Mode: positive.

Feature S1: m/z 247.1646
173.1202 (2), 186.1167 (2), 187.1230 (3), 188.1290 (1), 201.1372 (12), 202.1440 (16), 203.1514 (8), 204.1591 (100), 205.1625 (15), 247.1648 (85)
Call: Precursor loses HNCO to 204.1591, CH3NO to 202.1440. No formula scored well. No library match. Observed at 7.6 min.

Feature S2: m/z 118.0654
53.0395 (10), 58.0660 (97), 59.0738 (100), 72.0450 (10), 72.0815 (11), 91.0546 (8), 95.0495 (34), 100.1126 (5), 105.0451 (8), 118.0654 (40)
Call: Composition C8H8N+; not identified further. Observed at 7.1 min.

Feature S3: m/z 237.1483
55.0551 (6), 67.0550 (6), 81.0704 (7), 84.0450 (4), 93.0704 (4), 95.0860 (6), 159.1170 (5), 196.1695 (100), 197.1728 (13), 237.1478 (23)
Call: Ion C14H21O3+, likely [M+H]+ of C14H20O3; structure open. Much of the strong signal is not assigned to this ion. Observed at 7.2 min.

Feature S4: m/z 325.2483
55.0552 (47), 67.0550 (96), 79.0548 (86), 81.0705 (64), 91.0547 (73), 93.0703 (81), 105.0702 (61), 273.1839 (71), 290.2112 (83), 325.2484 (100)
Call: Tentative composition C18H33N2O3+. (p = 0.59). Observed at 7.9 min.
Assigned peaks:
- 325.2484 = precursor
- 290.2112 = C18H28NO2+ loss of H2O + NH3
- 105.0702 = C8H9+
- 93.0703 = C7H9+
- 91.0547 = C7H7+
- 81.0705 = C6H9+
- 79.0548 = C6H7+
- 67.0550 = C5H7+
- 55.0552 = C4H7+

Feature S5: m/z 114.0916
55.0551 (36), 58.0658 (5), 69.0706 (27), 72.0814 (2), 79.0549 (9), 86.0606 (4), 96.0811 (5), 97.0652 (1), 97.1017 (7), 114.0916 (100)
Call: [M+H]+ of C6H11NO, probably Caprolactam, OC1=NCCCCC1. (p = 0.79). Observed at 7.4 min.
Assigned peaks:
- 114.0916 = precursor
- 97.0652 = C6H9O+ loss of NH3
- 96.0811 = C6H10N+ loss of H2O
- 86.0606 = C4H8NO+ loss of C2H4
- 79.0549 = C6H7+ loss of H2O + NH3
- 72.0814 = C4H10N+ loss of C2H2O
- 69.0706 = C5H9+ loss of CH3NO
- 58.0658 = C3H8N+ loss of C3H4O
- 55.0551 = C4H7+ loss of C2H5NO
Candidates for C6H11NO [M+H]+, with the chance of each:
- Caprolactam, OC1=NCCCCC1: 0.79
- not listed: 0.21

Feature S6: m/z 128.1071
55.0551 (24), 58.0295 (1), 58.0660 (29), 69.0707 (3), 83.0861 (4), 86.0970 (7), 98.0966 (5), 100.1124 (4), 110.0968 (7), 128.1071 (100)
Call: Ion C7H14NO+, likely [M+H]+ of C7H13NO; structure open. (p = 0.88). Observed at 7.4 min.
Assigned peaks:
- 128.1071 = precursor
- 110.0968 = C7H12N+ loss of H2O
- 100.1124 = C6H14N+ loss of CO
- 98.0966 = C6H12N+ loss of CH2O
- 86.0970 = C5H12N+ loss of C2H2O
- 83.0861 = C6H11+ loss of CH3NO
- 69.0707 = C5H9+ loss of C2H5NO
- 58.0660 = C3H8N+ loss of C4H6O
- 58.0295 = C2H4NO+ loss of C5H10
- 55.0551 = C4H7+ loss of C3H7NO
Candidates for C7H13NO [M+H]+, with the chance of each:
- azepane-1-carbaldehyde, O=CN1CCCCCC1: 0.07
- azocan-2-one, O=C1CCCCCCN1: 0.03
- not listed: 0.90

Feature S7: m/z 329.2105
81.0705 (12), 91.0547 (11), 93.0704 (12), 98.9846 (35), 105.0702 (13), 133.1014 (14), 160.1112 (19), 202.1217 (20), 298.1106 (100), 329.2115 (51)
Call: Tentative composition C21H29O3+. Much of the strong signal is not assigned to this ion. Observed at 7.5 min.

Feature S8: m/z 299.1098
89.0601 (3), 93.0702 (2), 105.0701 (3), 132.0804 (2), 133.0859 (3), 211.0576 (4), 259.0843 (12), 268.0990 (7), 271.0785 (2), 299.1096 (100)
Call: Composition C12H20NaO7+; not identified further. Another ion of the same compound would help confirm this. Observed at 7.7 min.

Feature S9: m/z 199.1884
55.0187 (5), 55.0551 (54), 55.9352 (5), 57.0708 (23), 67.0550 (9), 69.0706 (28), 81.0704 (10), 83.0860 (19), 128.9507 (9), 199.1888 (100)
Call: Composition C12H24NO+; not identified further. The selected precursor is its M+1 isotope peak. (p = 0.98). Observed at 7.9 min.

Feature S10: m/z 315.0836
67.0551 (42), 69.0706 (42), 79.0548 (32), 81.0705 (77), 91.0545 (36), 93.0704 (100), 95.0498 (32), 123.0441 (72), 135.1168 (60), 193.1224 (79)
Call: Tentatively Triethyl citrate, CCOC(=O)CC(O)(CC(=O)OCC)C(=O)OCC (C12H20O7, [M+K]+). Another ion of the same compound would help confirm this. (p = 0.60). Observed at 7.7 min.
Assigned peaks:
- 135.1168 = C10H15+
- 123.0441 = C7H7O2+
- 95.0498 = C6H7O+
- 93.0704 = C7H9+
- 91.0545 = C7H7+
- 81.0705 = C6H9+
- 79.0548 = C6H7+
- 69.0706 = C5H9+
- 67.0551 = C5H7+

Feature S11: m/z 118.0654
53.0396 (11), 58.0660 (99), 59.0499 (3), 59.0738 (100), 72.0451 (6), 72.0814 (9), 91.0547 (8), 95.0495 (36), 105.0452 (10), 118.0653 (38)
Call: Composition C8H8N+; not identified further. Observed at 7.9 min.

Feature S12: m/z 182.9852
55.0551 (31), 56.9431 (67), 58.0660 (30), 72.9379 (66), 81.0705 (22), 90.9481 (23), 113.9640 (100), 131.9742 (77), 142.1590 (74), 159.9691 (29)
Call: No formula scored well. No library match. Observed at 7.2 min.

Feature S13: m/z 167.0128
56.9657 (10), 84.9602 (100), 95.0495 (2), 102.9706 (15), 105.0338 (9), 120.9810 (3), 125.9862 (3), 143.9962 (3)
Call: Reads as inorganic or metal-containing ion. (p = 0.80). Observed at 7.6 min.

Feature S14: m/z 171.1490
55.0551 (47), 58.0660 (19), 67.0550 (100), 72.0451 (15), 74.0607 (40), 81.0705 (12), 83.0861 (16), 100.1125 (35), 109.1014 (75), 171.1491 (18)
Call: Ion C9H19N2O+, likely [M+H]+ of C9H18N2O; structure open. (p = 0.76). Observed at 7.5 min.
Assigned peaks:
- 171.1491 = precursor
- 109.1014 = C8H13+ loss of CH6N2O
- 100.1125 = C6H14N+ loss of C3H5NO
- 83.0861 = C6H11+ loss of C3H8N2O
- 81.0705 = C6H9+ loss of C3H10N2O
- 74.0607 = C3H8NO+ loss of C6H11N
- 72.0451 = C3H6NO+ loss of C6H13N
- 67.0550 = C5H7+
- 58.0660 = C3H8N+
- 55.0551 = C4H7+

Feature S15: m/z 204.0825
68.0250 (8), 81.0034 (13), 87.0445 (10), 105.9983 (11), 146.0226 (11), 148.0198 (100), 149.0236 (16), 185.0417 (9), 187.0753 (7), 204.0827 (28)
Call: Tentative composition C7H13ClN5+. The selected precursor is its M+2 isotope peak. Observed at 7.2 min.

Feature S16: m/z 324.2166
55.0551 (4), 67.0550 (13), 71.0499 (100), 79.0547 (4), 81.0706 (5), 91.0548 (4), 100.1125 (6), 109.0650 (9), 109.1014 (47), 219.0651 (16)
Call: Ion C18H30NO4+, likely [M+NH4]+ of C18H26O4; structure open. (p = 0.80). Observed at 7.7 min.
Assigned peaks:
- 109.1014 = C8H13+
- 109.0650 = C7H9O+
- 91.0548 = C7H7+
- 81.0706 = C6H9+
- 79.0547 = C6H7+
- 71.0499 = C4H7O+
- 67.0550 = C5H7+
- 55.0551 = C4H7+

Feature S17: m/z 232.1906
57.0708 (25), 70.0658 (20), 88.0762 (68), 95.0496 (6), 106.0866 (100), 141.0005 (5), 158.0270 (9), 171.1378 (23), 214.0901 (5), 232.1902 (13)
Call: [M+H]+ of C12H25NO3, probably N,N-bis(2-hydroxyethyl)octanamide, CCCCCCCC(=O)N(CCO)CCO. Class: Fatty Acyls. (p = 0.76). Observed at 7.1 min.
Assigned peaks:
- 232.1902 = precursor
- 171.1378 = C10H19O2+ loss of C2H7NO
- 106.0866 = C4H12NO2+ from *N(CCO)CCO
- 95.0496 = C6H7O+
- 88.0762 = C4H10NO+
- 70.0658 = C4H8N+
- 57.0708 = C4H9+ from *CCCC
Candidates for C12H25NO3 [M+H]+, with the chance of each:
- N,N-bis(2-hydroxyethyl)octanamide, CCCCCCCC(=O)N(CCO)CCO: 0.76
- not listed: 0.24

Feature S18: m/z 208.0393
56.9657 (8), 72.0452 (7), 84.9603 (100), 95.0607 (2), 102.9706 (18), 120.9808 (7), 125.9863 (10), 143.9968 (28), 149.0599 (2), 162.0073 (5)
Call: Reads as inorganic or metal-containing ion. (p = 0.80). Observed at 7.1 min.

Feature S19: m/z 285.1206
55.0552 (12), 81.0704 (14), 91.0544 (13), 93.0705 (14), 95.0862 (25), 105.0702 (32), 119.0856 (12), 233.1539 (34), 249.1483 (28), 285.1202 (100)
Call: Small ions: 119.0856 C9H11+, 105.0702 C8H9+, 95.0862 C7H11+, 93.0705 C7H9+, 91.0544 C7H7+, 81.0704 C6H9+. Often a marker: 91.0544 (benzyl or tropylium); isomers are possible. No formula scored well. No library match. Observed at 7.6 min.

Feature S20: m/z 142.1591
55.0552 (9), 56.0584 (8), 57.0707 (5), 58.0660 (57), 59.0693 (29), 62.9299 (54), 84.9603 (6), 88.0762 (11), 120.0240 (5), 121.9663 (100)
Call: Composition C9H20N+; not identified further. A better scan would help confirm this. Much of the strong signal is not assigned to this ion. Observed at 7.1 min.

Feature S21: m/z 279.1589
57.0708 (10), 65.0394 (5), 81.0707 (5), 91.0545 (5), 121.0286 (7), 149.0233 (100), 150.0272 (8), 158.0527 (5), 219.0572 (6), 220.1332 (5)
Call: [M+H]+ of C16H22O4; a weak lead is Dibutyl phthalate, CCCCOC(=O)c1ccccc1C(=O)OCCCC or something close to it. (p = 0.63). Observed at 7.8 min.
Assigned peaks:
- 149.0233 = C8H5O3+
- 121.0286 = C7H5O2+
- 91.0545 = C7H7+
- 81.0707 = C6H9+
- 65.0394 = C5H5+
- 57.0708 = C4H9+
Candidates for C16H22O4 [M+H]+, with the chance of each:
- Dibutyl phthalate, CCCCOC(=O)c1ccccc1C(=O)OCCCC: 0.63
- Diisobutyl phthalate, CC(C)COC(=O)c1ccccc1C(=O)OCC(C)C: 0.17
- not listed: 0.20

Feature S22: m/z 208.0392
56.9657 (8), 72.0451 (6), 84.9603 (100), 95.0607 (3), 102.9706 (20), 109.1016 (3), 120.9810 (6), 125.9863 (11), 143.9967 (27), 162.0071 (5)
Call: Reads as inorganic or metal-containing ion. (p = 0.80). Observed at 7.5 min.

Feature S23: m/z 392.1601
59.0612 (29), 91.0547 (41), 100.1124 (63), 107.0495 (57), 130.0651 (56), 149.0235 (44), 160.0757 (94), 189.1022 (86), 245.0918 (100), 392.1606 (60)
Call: Tentative composition C22H22N3O4+. (p = 0.51). Observed at 7.3 min.
Assigned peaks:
- 392.1606 = precursor
- 245.0918 = C13H13N2O3+
- 189.1022 = C11H13N2O+
- 160.0757 = C10H10NO+
- 149.0235 = C8H5O3+
- 130.0651 = C9H8N+
- 107.0495 = C7H7O+
- 100.1124 = C6H14N+
- 91.0547 = C7H7+
- 59.0612 = C2H7N2+
Candidates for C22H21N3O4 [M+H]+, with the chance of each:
- N#CCCOc1ccc(C2OC(c3c[nH]c4ccccc34)C(=O)NC2CO)cc1: 0.21
- N#CCCOc1ccc(C(O)C2COC(c3c[nH]c4ccccc34)C(=O)N2)cc1: 0.05
- not listed: 0.74

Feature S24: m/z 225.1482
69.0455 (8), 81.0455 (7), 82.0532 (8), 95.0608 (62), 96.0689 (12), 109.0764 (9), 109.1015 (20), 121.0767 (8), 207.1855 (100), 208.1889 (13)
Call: Tentative composition C13H21O3+. The call may need more than this one scan. Much of the strong signal is not assigned to this ion. Observed at 7.2 min.

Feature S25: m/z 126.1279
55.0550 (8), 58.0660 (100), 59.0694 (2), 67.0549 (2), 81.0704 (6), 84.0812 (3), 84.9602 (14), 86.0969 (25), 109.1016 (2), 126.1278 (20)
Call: Tentative composition C8H16N+. (p = 0.68). Observed at 7.4 min.
Assigned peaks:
- 126.1278 = precursor
- 86.0969 = C5H12N+ loss of C3H4
- 81.0704 = C6H9+ loss of C2H7N
- 58.0660 = C3H8N+ loss of C5H8
- 55.0550 = C4H7+ loss of C4H9N

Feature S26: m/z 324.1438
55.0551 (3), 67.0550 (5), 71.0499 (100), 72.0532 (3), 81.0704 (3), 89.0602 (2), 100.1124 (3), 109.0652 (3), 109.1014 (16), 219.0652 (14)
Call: Ion C16H22NO6+, likely [M+NH4]+ of C16H18O6; structure open. (p = 0.84). Observed at 7.7 min.
Assigned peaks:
- 219.0652 = C12H11O4+
- 109.1014 = C8H13+
- 71.0499 = C4H7O+
- 67.0550 = C5H7+

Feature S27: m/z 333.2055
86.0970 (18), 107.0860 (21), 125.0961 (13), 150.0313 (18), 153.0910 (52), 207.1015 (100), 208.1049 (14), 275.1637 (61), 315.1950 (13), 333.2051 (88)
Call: Precursor loses H2O to 315.1950. Small ions: 125.0961 C8H13O+, 107.0860 C8H11+, 86.0970 C5H12N+. Often a marker: 86.0970 (leucine or isoleucine immonium); isomers are possible. No formula scored well. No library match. Observed at 7.7 min.

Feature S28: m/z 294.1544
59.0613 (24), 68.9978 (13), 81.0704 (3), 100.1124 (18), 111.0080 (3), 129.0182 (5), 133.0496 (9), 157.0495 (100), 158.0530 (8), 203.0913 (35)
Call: Tentatively Triethyl citrate, CCOC(=O)CC(O)(CC(=O)OCC)C(=O)OCC (C12H20O7, [M+NH4]+). (p = 0.53). Observed at 7.7 min.
Assigned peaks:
- 203.0913 = C9H15O5+ loss of C3H9NO2
- 157.0495 = C7H9O4+
- 133.0496 = C5H9O4+
- 129.0182 = C5H5O4+
- 68.9978 = C3HO2+
Candidates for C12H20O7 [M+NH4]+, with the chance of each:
- Triethyl citrate, CCOC(=O)CC(O)(CC(=O)OCC)C(=O)OCC: 0.53
- not listed: 0.47

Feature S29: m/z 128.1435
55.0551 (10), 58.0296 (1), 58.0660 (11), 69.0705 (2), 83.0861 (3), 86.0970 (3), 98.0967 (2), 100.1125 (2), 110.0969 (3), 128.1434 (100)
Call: Ion C8H18N+, likely [M+H]+ of C8H17N; structure open. (p = 0.85). Observed at 7.3 min.
Assigned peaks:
- 128.1434 = precursor
- 100.1125 = C6H14N+ loss of C2H4
- 98.0967 = C6H12N+ loss of C2H6
- 86.0970 = C5H12N+ loss of C3H6
- 83.0861 = C6H11+ loss of C2H7N
- 69.0705 = C5H9+ loss of C3H9N
- 58.0660 = C3H8N+ loss of C5H10
- 55.0551 = C4H7+ loss of C4H11N
Candidates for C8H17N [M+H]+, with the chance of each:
- N-ethylhex-2-en-1-amine, CCCC=CCNCC: 0.21
- N-Ethyl-hexahydro-1H-azepine, CCN1CCCCCC1: 0.05
- N-Ethylcyclohexylamine, CCNC1CCCCC1: 0.03
- not listed: 0.71

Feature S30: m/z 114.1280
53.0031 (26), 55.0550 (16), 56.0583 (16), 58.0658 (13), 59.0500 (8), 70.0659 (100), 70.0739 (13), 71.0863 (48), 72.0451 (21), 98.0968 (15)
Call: Tentative composition C7H16N+. (p = 0.67). Observed at 7.6 min.
Assigned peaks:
- 98.0968 = C6H12N+ loss of CH4
- 71.0863 = C5H11+ loss of C2H5N
- 70.0659 = C4H8N+ loss of C3H8
- 58.0658 = C3H8N+ loss of C4H8
- 55.0550 = C4H7+ loss of C3H9N

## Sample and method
Species named by the depositors: Water
Sample: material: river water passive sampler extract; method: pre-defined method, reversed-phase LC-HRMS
Keywords: Network
MassIVE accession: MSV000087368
